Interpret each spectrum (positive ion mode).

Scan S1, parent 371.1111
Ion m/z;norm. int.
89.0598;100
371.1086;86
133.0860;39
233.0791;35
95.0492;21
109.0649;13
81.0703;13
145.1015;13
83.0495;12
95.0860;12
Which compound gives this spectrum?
Low-mass fragments fit 145.1015 C11H13+, 133.0860 C6H13O3+, 109.0649 C7H9O+, 95.0860 C7H11+, 95.0492 C6H7O+, 89.0598 C4H9O2+, 83.0495 C5H7O+, 81.0703 C6H9+. Often a marker: 133.0860 (polyethylene glycol unit), 89.0598 (polyethylene glycol unit); isomers are possible. Retention 4.1 min.

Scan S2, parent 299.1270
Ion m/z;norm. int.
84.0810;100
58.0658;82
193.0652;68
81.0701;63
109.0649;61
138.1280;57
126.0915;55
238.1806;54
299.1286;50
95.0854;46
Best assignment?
Low-mass fragments fit 138.1280 C9H16N+, 126.0915 C7H12NO+, 109.0649 C7H9O+, 95.0854 C7H11+, 84.0810 C5H10N+, 81.0701 C6H9+, 58.0658 C3H8N+. Often a marker: 84.0810 (lysine or pipecolate immonium); isomers are possible. Retention 4.1 min.

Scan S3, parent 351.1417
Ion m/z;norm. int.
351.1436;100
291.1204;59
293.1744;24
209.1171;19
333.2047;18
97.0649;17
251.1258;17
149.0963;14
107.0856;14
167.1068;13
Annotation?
Ion C16H24NaO7+, likely [M+Na]+ of C16H24O7; structure open. Confidence 0.81. Retention 4.1 min.
Annotated peaks: m/z 97.0649 C6H9O+ | m/z 107.0856 C8H11+ | m/z 149.0963 C10H13O+ | m/z 167.1068 C10H15O2+ | m/z 209.1171 C12H17O3+ | m/z 251.1258 C12H20NaO4+ | m/z 291.1204 C14H20NaO5+ | m/z 351.1436 precursor

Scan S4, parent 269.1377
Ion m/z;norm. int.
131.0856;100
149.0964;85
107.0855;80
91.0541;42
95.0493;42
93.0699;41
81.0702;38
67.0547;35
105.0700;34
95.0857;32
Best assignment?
Ion C14H21O5+, likely [M+H]+ of C14H20O5; structure open. Confidence 0.84. Retention 4.1 min.
Annotated peaks: m/z 67.0547 C5H7+ | m/z 81.0702 C6H9+ | m/z 91.0541 C7H7+ | m/z 93.0699 C7H9+ | m/z 95.0493 C6H7O+ | m/z 95.0857 C7H11+ | m/z 105.0700 C8H9+ | m/z 107.0855 C8H11+ | m/z 131.0856 C10H11+ | m/z 149.0964 C10H13O+

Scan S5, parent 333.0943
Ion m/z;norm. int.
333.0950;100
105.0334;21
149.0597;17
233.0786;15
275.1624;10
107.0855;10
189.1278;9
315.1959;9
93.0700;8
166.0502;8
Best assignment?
Ion C15H18NaO7+, likely [M+Na]+ of C15H18O7; structure open. This scan alone may not settle the call. Confidence 0.72. Retention 4.1 min.
Annotated peaks: m/z 93.0700 C7H9+ | m/z 105.0334 C7H5O+ | m/z 107.0855 C8H11+ | m/z 149.0597 C9H9O2+ | m/z 233.0786 C11H14NaO4+ | m/z 333.0950 precursor

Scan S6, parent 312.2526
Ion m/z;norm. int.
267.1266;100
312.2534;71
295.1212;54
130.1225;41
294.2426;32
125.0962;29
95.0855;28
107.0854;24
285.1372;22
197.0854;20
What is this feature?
Ion formula C18H34NO3+; adduct and structure open. This ion alone may not settle the call. Retention 4.1 min.

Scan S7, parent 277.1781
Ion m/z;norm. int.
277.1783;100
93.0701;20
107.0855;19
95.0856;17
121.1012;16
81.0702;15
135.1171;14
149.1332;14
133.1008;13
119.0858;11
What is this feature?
Tentative composition C15H26NaO3+. Confidence 0.72. Retention 4.1 min.
Annotated peaks: m/z 81.0702 C6H9+ | m/z 93.0701 C7H9+ | m/z 95.0856 C7H11+ | m/z 107.0855 C8H11+ | m/z 119.0858 C9H11+ | m/z 121.1012 C9H13+ | m/z 133.1008 C10H13+ | m/z 135.1171 C10H15+ | m/z 149.1332 C11H17+ | m/z 277.1783 precursor

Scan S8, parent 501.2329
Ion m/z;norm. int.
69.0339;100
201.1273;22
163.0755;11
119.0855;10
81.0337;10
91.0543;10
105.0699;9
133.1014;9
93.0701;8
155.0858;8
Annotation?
Tentative formulas, best first: C24H37O11+ (score 0.88, explains 100%). Under C24H37O11+: fragment formulas: 201.1273 C14H17O+, 163.0755 C10H11O2+, 155.0858 C12H11+, 133.1014 C10H13+, 119.0855 C9H11+, 105.0699 C8H9+, 93.0701 C7H9+, 91.0543 C7H7+, 81.0337 C5H5O+, 69.0339 C4H5O+. Retention 4.1 min.

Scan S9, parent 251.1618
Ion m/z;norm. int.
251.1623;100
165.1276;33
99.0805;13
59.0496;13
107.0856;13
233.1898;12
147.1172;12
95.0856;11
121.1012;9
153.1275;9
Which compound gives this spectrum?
Tentative formulas, best first: C13H24NaO3+ (score 0.09, explains 90%). Low-mass fragments fit 153.1275 C10H17O+, 99.0805 C6H11O+, 95.0856 C7H11+, 59.0496 C3H7O+. Retention 4.2 min.

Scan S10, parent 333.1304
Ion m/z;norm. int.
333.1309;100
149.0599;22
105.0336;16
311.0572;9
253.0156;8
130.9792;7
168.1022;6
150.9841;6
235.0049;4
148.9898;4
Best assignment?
Ion C16H22NaO6+, likely [M+Na]+ of C16H22O6; structure open. Confidence 0.77. Retention 4.2 min.
Annotated peaks: m/z 105.0336 C7H5O+ | m/z 149.0599 C9H9O2+ | m/z 333.1309 precursor

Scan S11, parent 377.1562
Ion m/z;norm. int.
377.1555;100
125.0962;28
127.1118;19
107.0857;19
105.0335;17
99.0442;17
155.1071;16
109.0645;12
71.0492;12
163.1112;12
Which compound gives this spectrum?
Tentative formulas, best first: C18H26NaO7+ (score 0.24, explains 91%). Low-mass fragments fit 155.1071 C9H15O2+, 127.1118 C8H15O+, 125.0962 C8H13O+, 109.0645 C7H9O+, 107.0857 C8H11+, 99.0442 C5H7O2+, 71.0492 C4H7O+. Retention 4.2 min.

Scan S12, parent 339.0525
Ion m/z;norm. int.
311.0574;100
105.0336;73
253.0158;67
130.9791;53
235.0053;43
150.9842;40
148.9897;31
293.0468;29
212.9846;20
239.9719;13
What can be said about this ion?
Reads as iron adduct ion (FeC14H19O6+). Confidence 0.56. Retention 4.2 min.

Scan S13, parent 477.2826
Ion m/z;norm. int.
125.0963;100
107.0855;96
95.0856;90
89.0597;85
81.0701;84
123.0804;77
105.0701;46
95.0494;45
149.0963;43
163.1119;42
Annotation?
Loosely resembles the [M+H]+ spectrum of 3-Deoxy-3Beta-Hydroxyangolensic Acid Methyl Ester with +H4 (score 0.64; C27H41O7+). Tentative formulas, best first: C27H41O7+ (score 0.22, explains 96%). Low-mass fragments fit 163.1119 C11H15O+, 149.0963 C10H13O+, 125.0963 C8H13O+, 123.0804 C8H11O+, 107.0855 C8H11+, 105.0701 C8H9+, 95.0856 C7H11+, 95.0494 C6H7O+, 89.0597 C4H9O2+, 81.0701 C6H9+. Often a marker: 89.0597 (polyethylene glycol unit); isomers are possible. Retention 4.3 min.

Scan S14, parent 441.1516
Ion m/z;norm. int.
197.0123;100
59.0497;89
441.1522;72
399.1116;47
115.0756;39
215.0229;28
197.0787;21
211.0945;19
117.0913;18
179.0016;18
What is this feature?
Tentative composition C22H26NaO8+. Confidence 0.73. Retention 4.3 min.
Chance of each structure for C22H26O8 [M+Na]+: syringaresinol, COc1cc(C2OCC3C(c4cc(OC)c(O)c(OC)c4)OCC23)cc(OC)c1O, p=0.25 | something else, p=0.75
Annotated peaks: m/z 59.0497 C3H7O+ | m/z 115.0756 C6H11O2+ | m/z 117.0913 C6H13O2+ | m/z 197.0787 C8H14NaO4+ | m/z 211.0945 C9H16NaO4+ | m/z 441.1522 precursor

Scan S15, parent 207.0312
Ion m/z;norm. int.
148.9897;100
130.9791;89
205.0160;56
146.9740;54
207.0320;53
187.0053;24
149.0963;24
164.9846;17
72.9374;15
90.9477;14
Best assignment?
Reads as iron adduct ion (FeC6H15O4+). Confidence 0.92. Retention 4.3 min.

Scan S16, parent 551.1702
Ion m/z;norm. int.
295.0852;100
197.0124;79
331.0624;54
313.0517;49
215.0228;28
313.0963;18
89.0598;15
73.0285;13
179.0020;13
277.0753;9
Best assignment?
Low-mass fragments fit 89.0598 C4H9O2+, 73.0285 C3H5O2+. Often a marker: 89.0598 (polyethylene glycol unit); isomers are possible. Retention 4.3 min.

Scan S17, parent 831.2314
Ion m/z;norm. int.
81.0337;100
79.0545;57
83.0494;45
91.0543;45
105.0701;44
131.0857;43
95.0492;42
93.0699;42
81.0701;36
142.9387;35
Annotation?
Low-mass fragments fit 131.0857 C10H11+, 105.0701 C8H9+, 95.0492 C6H7O+, 93.0699 C7H9+, 91.0543 C7H7+, 83.0494 C5H7O+, 81.0701 C6H9+, 81.0337 C5H5O+, 79.0545 C6H7+. Often a marker: 91.0543 (benzyl or tropylium); isomers are possible. Retention 4.4 min.

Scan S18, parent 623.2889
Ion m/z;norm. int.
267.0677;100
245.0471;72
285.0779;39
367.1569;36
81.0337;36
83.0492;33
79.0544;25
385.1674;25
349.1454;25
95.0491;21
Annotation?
Tentative formulas, best first: C41H39N2O4+ (score 0.14, explains 100%). Low-mass fragments fit 95.0491 C6H7O+, 83.0492 C5H7O+, 81.0337 C5H5O+, 79.0544 C6H7+. Retention 4.4 min.

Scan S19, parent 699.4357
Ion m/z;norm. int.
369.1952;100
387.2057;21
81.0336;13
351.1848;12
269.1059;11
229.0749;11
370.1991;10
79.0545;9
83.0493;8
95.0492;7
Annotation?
Tentative formulas, best first: C34H69O10P2+ (score 0.20, explains 100%); C39H65NaO7P+ (score 0.08, explains 100%). Low-mass fragments fit 95.0492 C6H7O+, 83.0493 C5H7O+, 81.0336 C5H5O+, 79.0545 C6H7+. Retention 4.4 min.

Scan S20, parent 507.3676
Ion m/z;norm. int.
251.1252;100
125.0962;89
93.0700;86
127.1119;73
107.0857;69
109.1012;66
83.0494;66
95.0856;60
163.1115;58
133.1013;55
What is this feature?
Tentative composition C30H51O6+. Confidence 0.57. Retention 4.4 min.
Chance of each structure for C30H50O6 [M+H]+: C=C(C)C1CCC(C)(C2CCC3(C)OC(C(C)=CCC4OC(C(C)(C)O)CCC4(C)O)CCC3O2)O1, p=0.14 | something else, p=0.86
Annotated peaks: m/z 83.0494 C5H7O+ | m/z 93.0700 C7H9+ | m/z 95.0856 C7H11+ | m/z 107.0857 C8H11+ | m/z 109.1012 C8H13+ | m/z 125.0962 C8H13O+ | m/z 127.1119 C8H15O+ | m/z 133.1013 C10H13+ | m/z 163.1115 C11H15O+

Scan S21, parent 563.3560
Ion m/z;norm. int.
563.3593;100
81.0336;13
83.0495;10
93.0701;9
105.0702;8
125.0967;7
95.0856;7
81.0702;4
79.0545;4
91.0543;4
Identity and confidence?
Tentative composition C32H51O8+. This scan alone may not settle the call. Confidence 0.64. Retention 4.4 min.
Annotated peaks: m/z 79.0545 C6H7+ | m/z 81.0336 C5H5O+ | m/z 81.0702 C6H9+ | m/z 83.0495 C5H7O+ | m/z 91.0543 C7H7+ | m/z 93.0701 C7H9+ | m/z 95.0856 C7H11+ | m/z 105.0702 C8H9+ | m/z 125.0967 C8H13O+ | m/z 563.3593 precursor

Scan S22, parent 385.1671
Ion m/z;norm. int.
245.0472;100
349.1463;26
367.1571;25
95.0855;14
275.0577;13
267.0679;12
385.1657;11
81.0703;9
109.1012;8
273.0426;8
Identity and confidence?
Reads as iron adduct ion (FeC18H33O5+). Confidence 0.66. Retention 4.4 min.

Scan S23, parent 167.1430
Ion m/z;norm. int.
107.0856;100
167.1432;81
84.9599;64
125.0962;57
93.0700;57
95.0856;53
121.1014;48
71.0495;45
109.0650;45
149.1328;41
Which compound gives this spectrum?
Ion C11H19O+, likely [M+H]+ of C11H18O; structure open. Confidence 0.81. Retention 4.4 min.
Annotated peaks: m/z 71.0495 C4H7O+ | m/z 93.0700 C7H9+ | m/z 95.0856 C7H11+ | m/z 107.0856 C8H11+ | m/z 109.0650 C7H9O+ | m/z 121.1014 C9H13+ | m/z 125.0962 C8H13O+ | m/z 149.1328 C11H17+ | m/z 167.1432 precursor

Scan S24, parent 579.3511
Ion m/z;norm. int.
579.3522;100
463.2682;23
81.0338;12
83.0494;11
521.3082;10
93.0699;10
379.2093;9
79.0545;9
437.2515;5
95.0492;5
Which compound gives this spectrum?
Tentative composition C32H51O9+. This scan alone may not settle the call. Confidence 0.87. Retention 4.5 min.
Annotated peaks: m/z 79.0545 C6H7+ | m/z 81.0338 C5H5O+ | m/z 83.0494 C5H7O+ | m/z 93.0699 C7H9+ | m/z 95.0492 C6H7O+ | m/z 463.2682 C26H39O7+ | m/z 579.3522 precursor

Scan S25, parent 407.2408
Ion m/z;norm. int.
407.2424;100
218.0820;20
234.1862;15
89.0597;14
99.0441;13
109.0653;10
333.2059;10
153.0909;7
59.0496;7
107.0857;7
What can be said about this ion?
Low-mass fragments fit 109.0653 C7H9O+, 107.0857 C8H11+, 99.0441 C5H7O2+, 89.0597 C4H9O2+, 59.0496 C3H7O+. Often a marker: 89.0597 (polyethylene glycol unit); isomers are possible. Retention 4.5 min.

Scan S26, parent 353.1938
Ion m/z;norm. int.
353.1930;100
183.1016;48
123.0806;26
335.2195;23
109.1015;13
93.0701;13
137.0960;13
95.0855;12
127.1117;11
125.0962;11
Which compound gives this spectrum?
Tentative composition C19H29O6+. This ion alone may not settle the call. Confidence 0.74. Retention 4.6 min.
Annotated peaks: m/z 93.0701 C7H9+ | m/z 95.0855 C7H11+ | m/z 109.1015 C8H13+ | m/z 123.0806 C8H11O+ | m/z 125.0962 C8H13O+ | m/z 127.1117 C8H15O+ | m/z 137.0960 C9H13O+ | m/z 183.1016 C10H15O3+ | m/z 353.1930 precursor

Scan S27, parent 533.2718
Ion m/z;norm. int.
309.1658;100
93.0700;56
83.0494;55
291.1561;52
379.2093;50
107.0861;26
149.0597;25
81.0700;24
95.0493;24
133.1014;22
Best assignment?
Tentative composition C24H41N2O11+. This ion alone may not settle the call. Confidence 0.64. Retention 4.6 min.
Annotated peaks: m/z 81.0700 C6H9+ | m/z 83.0494 C5H7O+ | m/z 93.0700 C7H9+ | m/z 95.0493 C6H7O+ | m/z 107.0861 C8H11+ | m/z 133.1014 C10H13+ | m/z 149.0597 C9H9O2+ | m/z 291.1561 C12H23N2O6+ | m/z 309.1658 C12H25N2O7+ | m/z 379.2093 C16H31N2O8+

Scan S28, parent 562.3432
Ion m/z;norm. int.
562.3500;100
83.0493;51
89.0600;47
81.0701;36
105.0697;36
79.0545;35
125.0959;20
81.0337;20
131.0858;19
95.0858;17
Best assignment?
Low-mass fragments fit 131.0858 C10H11+, 125.0959 C8H13O+, 105.0697 C8H9+, 95.0858 C7H11+, 89.0600 C4H9O2+, 83.0493 C5H7O+, 81.0701 C6H9+, 81.0337 C5H5O+, 79.0545 C6H7+. Often a marker: 89.0600 (polyethylene glycol unit); isomers are possible. Retention 4.6 min.

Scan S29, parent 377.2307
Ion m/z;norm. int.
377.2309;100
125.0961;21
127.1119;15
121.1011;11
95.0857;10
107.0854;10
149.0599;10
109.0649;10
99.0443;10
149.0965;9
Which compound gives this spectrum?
Low-mass fragments fit 149.0965 C10H13O+, 127.1119 C8H15O+, 125.0961 C8H13O+, 121.1011 C9H13+, 109.0649 C7H9O+, 107.0854 C8H11+, 99.0443 C5H7O2+, 95.0857 C7H11+. Retention 4.7 min.

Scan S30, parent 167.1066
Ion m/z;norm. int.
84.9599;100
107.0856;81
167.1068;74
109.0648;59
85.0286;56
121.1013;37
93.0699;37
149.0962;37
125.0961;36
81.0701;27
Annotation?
Ion formula C10H15O2+; adduct and structure open. Confidence 1.00. Retention 4.7 min.
Annotated peaks: m/z 81.0701 C6H9+ | m/z 85.0286 C4H5O2+ | m/z 93.0699 C7H9+ | m/z 107.0856 C8H11+ | m/z 109.0648 C7H9O+ | m/z 121.1013 C9H13+ | m/z 125.0961 C8H13O+ | m/z 149.0962 C10H13O+ | m/z 167.1068 precursor

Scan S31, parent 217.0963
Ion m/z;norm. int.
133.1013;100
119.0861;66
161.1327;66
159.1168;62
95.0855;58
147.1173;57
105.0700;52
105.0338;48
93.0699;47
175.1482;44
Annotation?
Low-mass fragments fit 133.1013 C10H13+, 119.0861 C9H11+, 105.0700 C8H9+, 95.0855 C7H11+, 93.0699 C7H9+. Retention 4.7 min.

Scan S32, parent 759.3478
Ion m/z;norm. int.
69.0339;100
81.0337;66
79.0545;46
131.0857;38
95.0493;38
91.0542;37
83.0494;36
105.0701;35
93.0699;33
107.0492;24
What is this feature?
Tentative formulas, best first: C29H59O22+ (score 0.43, explains 100%). Low-mass fragments fit 131.0857 C10H11+, 107.0492 C7H7O+, 105.0701 C8H9+, 95.0493 C6H7O+, 93.0699 C7H9+, 91.0542 C7H7+, 83.0494 C5H7O+, 81.0337 C5H5O+, 79.0545 C6H7+, 69.0339 C4H5O+. Often a marker: 91.0542 (benzyl or tropylium); isomers are possible. Retention 4.8 min.

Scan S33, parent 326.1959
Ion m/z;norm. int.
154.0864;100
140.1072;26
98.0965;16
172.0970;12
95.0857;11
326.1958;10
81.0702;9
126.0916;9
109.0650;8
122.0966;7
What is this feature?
Ion C17H28NO5+, likely [M+H]+ of C17H27NO5; structure open. Confidence 0.74. Retention 4.8 min.
Annotated peaks: m/z 81.0702 C6H9+ | m/z 95.0857 C7H11+ | m/z 98.0965 C6H12N+ | m/z 109.0650 C7H9O+ | m/z 122.0966 C8H12N+ | m/z 126.0916 C7H12NO+ | m/z 140.1072 C8H14NO+ | m/z 154.0864 C8H12NO2+ | m/z 172.0970 C8H14NO3+ | m/z 326.1958 precursor

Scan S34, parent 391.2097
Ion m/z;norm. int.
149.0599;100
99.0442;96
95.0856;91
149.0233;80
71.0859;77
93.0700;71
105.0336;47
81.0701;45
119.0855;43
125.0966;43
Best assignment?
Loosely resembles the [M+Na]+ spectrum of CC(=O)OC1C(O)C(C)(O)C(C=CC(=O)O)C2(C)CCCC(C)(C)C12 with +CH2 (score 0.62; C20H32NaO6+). Tentative formulas, best first: C22H31O6+ (score 0.42, explains 100%). Low-mass fragments fit 125.0966 C8H13O+, 119.0855 C9H11+, 99.0442 C5H7O2+, 95.0856 C7H11+, 93.0700 C7H9+, 81.0701 C6H9+, 71.0859 C5H11+. Retention 4.8 min.

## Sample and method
MS platform: Q Exactive
Method: C18 RP-UHPLC Q Exactive positive
Run type: blank
Data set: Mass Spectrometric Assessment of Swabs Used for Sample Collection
